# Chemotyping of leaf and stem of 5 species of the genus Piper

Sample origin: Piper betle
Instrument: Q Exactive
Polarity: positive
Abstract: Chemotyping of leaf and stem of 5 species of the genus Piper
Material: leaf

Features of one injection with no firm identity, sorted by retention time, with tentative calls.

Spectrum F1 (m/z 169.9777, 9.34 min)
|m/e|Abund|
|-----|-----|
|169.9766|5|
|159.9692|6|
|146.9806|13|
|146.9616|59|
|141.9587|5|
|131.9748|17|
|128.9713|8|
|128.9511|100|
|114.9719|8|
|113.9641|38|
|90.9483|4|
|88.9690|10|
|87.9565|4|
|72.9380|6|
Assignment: Reads as inorganic or metal-containing ion.

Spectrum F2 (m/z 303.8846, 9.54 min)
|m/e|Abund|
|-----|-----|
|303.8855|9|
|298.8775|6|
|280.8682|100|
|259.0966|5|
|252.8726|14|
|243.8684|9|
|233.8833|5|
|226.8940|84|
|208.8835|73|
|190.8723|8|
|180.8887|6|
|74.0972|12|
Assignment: Reads as inorganic or metal-containing ion.

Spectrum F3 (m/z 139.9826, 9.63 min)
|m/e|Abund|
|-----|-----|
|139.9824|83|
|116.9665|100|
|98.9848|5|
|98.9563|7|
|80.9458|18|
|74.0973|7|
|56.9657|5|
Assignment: Reads as inorganic or metal-containing ion. A better scan would help confirm this.

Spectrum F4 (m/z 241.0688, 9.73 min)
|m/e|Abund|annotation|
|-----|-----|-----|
|241.0686|100|C9H14NaO6+ precursor|
|217.9595|8||
|181.0475|94|C7H10NaO4+ (C2H4O2 lost)|
|159.0653|23|C7H11O4+ (C2H3NaO2 lost)|
Assignment: [M+Na]+ of C9H14O6, probably triacetin, CC(=O)OCC(COC(C)=O)OC(C)=O.
Possible structures for C9H14O6 [M+Na]+ (probability): triacetin, CC(=O)OCC(COC(C)=O)OC(C)=O: 90%; other: 10%

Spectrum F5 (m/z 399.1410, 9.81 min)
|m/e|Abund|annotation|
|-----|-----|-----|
|399.1415|7|C17H23N2O9+ precursor|
|382.1126|6||
|249.0607|11|C9H13O8+|
|231.0503|48|C9H11O7+|
|213.0395|5|C9H9O6+|
|159.0291|24|C6H7O5+|
|147.0291|4|C5H7O5+|
|145.0499|64|C6H9O4+|
|127.0394|100|C6H7O3+|
|116.0501|5|C8H6N+|
|109.0289|20|C6H5O2+|
|105.0189|41|C3H5O4+|
|99.0447|12|C5H7O2+|
|97.0291|38|C5H5O2+|
|87.0083|7|C3H3O3+|
|85.0291|57|C4H5O2+|
|81.0342|7|C5H5O+|
|69.0342|7|C4H5O+|
Assignment: Tentatively N#CC(OC1OC(COC(=O)CC(=O)O)C(O)C(O)C1O)c1ccccc1 or a related isomer (C17H19NO9, [M+NH4]+).
Possible structures for C17H19NO9 [M+NH4]+ (probability): N#CC(OC1OC(COC(=O)CC(=O)O)C(O)C(O)C1O)c1ccccc1: 70%; other: 30%

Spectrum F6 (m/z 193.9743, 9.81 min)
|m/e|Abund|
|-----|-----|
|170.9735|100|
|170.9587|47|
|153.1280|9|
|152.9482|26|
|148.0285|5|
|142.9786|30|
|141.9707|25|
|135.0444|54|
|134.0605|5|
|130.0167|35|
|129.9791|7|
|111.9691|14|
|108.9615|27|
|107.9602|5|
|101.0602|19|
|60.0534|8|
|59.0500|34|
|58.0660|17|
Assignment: Unknown.

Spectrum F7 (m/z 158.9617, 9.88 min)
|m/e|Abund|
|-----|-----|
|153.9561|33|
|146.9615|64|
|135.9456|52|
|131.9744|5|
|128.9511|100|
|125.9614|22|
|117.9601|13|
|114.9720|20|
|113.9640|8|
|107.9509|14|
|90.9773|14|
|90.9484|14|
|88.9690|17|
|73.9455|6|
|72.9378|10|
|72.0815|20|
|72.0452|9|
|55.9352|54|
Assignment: Reads as inorganic or metal-containing ion.

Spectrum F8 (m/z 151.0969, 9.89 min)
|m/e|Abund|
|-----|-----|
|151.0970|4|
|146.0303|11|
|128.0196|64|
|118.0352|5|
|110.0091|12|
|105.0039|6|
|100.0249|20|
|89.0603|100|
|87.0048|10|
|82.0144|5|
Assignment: [M+H]+ of C6H14O4, probably Triethylene glycol, OCCOCCOCCO. Some main peaks are unassigned, so the spectrum may be mixed.

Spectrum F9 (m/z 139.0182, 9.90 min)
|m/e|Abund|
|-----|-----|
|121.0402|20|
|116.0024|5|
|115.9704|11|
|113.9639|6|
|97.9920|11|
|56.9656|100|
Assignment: Probably not a sample metabolite as such: calcium adduct ion, CaC4H7N2O+.

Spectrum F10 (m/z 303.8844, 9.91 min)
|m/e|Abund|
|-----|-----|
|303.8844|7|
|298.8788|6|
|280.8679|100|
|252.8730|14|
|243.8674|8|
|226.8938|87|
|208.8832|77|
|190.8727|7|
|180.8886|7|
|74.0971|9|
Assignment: Reads as inorganic or metal-containing ion.

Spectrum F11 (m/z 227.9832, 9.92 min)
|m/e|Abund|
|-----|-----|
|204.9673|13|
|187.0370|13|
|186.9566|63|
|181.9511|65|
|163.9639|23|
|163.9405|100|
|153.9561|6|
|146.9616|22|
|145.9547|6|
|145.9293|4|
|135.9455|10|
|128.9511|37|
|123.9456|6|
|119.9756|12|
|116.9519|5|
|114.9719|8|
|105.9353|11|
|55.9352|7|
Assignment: Reads as inorganic or metal-containing ion.

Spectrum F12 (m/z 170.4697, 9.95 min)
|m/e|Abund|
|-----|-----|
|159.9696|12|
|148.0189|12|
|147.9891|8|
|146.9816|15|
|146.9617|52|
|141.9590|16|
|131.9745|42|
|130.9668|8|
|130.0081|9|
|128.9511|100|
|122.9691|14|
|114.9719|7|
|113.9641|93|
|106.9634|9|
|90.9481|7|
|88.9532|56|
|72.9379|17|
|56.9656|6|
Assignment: Reads as inorganic or metal-containing ion.

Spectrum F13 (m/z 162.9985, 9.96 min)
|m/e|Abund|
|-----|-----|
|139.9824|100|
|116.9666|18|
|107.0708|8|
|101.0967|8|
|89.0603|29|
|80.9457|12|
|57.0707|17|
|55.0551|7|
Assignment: Reads as inorganic or metal-containing ion.

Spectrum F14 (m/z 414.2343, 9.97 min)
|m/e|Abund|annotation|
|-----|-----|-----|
|295.1025|18||
|265.1647|16|C12H25O6+|
|259.0815|24||
|241.0708|10||
|223.0605|8|C11H11O5+|
|163.0603|31|C6H11O5+|
|150.0767|5|C5H12NO4+|
|145.0498|100|C6H9O4+|
|133.0498|47|C5H9O4+|
|127.0394|45|C6H7O3+|
|115.0394|35|C5H7O3+|
|97.0290|48|C5H5O2+|
|91.0395|6|C3H7O3+|
|85.0291|81|C4H5O2+|
|73.0292|46|C3H5O2+|
|69.0342|12|C4H5O+|
|61.0293|6|C2H5O2+|
|57.0343|6|C3H5O+|
Assignment: Tentatively hexyl 6-O-pentopyranosylhexopyranoside, CCCCCCOC1OC(COC2OCC(O)C(O)C2O)C(O)C(O)C1O or a related isomer (C17H32O10, [M+NH4]+).
Possible structures for C17H32O10 [M+NH4]+ (probability): hexyl 6-O-pentopyranosylhexopyranoside, CCCCCCOC1OC(COC2OCC(O)C(O)C2O)C(O)C(O)C1O: 33%; 1-Hexanol arabinosylglucoside, CCCCCCOC1OC(COC2OC(CO)C(O)C2O)C(O)C(O)C1O: 9%; other: 58%

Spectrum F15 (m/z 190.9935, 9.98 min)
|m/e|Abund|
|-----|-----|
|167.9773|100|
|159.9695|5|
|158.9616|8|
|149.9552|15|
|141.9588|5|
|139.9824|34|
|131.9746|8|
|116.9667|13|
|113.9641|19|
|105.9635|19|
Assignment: Reads as inorganic or metal-containing ion.

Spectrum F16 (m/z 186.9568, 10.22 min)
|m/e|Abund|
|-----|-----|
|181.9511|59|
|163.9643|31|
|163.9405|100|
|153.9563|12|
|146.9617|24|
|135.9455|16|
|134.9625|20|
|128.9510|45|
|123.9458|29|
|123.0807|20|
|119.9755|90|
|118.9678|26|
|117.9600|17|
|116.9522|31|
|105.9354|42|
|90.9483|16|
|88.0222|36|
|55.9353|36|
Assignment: Reads as inorganic or metal-containing ion.

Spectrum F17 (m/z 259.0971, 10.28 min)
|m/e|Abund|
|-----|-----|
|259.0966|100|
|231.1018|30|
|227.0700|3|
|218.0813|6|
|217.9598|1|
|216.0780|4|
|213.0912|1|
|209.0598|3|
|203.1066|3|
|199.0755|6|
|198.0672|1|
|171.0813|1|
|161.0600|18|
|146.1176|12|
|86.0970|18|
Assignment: Mass differences fit CO to 231.1018, C2H4O2 to 199.0755. Fragments with one fitting formula: 86.0970 C5H12N+. Possible markers: 86.0970 (leucine or isoleucine immonium).

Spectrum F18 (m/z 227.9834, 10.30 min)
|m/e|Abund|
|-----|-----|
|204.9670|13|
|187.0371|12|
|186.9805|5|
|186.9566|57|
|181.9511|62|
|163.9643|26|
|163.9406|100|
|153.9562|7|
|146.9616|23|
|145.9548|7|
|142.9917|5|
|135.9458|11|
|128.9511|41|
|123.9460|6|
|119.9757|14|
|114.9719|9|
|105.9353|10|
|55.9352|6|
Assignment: Reads as inorganic or metal-containing ion.

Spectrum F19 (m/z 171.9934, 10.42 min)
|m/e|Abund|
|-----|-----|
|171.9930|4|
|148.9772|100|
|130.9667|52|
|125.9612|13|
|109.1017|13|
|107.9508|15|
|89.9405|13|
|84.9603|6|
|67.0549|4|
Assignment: Reads as inorganic or metal-containing ion.

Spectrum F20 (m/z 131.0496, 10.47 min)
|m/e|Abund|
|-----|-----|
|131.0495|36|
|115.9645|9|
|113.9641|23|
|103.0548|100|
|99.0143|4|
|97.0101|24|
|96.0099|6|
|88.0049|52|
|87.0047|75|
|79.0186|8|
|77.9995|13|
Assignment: The ion is C9H7O+. A better scan would help confirm this. Some main peaks are unassigned, so the spectrum may be mixed.

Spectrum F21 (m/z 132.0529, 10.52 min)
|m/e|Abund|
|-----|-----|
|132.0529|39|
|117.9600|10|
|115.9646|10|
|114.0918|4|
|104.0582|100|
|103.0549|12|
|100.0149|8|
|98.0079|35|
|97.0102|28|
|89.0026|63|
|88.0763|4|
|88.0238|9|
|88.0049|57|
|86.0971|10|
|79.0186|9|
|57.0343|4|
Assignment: Best ion formula, uncertain: C9H7O+. The selected precursor is its M+1 isotope peak.

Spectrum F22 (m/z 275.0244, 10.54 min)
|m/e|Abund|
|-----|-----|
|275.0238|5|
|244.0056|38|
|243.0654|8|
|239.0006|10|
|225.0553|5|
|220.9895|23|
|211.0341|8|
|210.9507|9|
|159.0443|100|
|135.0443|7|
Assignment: Ranked ion formulas (unconfirmed): C11H7N4O3S+, score 0.34.

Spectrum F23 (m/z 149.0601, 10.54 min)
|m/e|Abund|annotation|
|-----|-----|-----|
|149.0600|41|C9H9O2+ precursor|
|131.0495|100|C9H7O+ (H2O lost)|
|103.0548|42|C8H7+ (CH2O2 lost)|
Assignment: The ion is C9H9O2+.

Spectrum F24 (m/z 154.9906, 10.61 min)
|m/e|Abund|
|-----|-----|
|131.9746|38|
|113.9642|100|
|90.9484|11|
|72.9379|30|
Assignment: Reads as inorganic or metal-containing ion.

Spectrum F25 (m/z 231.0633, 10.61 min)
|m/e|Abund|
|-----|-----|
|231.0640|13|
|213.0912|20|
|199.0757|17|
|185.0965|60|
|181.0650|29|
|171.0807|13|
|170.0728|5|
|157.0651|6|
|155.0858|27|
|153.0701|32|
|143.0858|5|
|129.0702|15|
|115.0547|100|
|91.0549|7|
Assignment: The ion is C11H12NaO4+. Another ion of the same compound would help confirm this. Some main peaks are unassigned, so the spectrum may be mixed.
